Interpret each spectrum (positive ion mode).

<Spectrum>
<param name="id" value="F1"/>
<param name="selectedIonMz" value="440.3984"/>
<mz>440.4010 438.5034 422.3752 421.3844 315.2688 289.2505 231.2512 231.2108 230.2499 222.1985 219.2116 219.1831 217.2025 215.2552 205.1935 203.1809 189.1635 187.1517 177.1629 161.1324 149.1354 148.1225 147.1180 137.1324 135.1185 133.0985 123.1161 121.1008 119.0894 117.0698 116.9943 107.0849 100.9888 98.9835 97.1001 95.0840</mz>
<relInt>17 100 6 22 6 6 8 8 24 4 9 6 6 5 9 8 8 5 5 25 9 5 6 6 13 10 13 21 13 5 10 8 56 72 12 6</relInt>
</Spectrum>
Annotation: Fragments with one fitting formula: 161.1324 C12H17+, 137.1324 C10H17+, 123.1161 C9H15+, 121.1008 C9H13+, 117.0698 C9H9+, 107.0849 C8H11+. Retention 8.9 min.

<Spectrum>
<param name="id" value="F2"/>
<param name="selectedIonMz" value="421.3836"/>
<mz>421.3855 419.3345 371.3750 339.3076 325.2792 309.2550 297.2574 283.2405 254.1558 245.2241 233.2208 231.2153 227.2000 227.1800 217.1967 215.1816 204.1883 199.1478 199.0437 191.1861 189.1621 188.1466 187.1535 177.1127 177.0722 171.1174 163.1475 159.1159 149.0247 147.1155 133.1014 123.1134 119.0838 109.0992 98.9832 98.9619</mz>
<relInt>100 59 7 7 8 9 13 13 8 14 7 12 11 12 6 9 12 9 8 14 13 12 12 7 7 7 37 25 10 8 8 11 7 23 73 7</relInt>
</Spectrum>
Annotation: Fragments with one fitting formula: 163.1475 C12H19+, 159.1159 C12H15+. Retention 8.9 min.

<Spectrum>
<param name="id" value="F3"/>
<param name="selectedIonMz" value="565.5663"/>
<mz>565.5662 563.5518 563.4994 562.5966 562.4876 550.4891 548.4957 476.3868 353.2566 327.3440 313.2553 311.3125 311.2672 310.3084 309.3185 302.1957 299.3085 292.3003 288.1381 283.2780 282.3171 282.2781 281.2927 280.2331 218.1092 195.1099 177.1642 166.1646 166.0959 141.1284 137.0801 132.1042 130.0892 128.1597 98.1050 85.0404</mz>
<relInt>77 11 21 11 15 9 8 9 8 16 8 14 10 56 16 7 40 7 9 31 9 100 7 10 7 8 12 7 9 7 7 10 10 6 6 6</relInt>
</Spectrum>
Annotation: Best ion formula, uncertain: C36H73N2O2+. Retention 8.9 min.

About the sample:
Organism: Homo sapiens
Mass spectrometer: maXis
Study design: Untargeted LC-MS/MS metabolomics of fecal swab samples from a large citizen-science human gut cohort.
Material: feces
Extract: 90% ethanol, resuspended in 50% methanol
Study: AmericanGut3K dataset
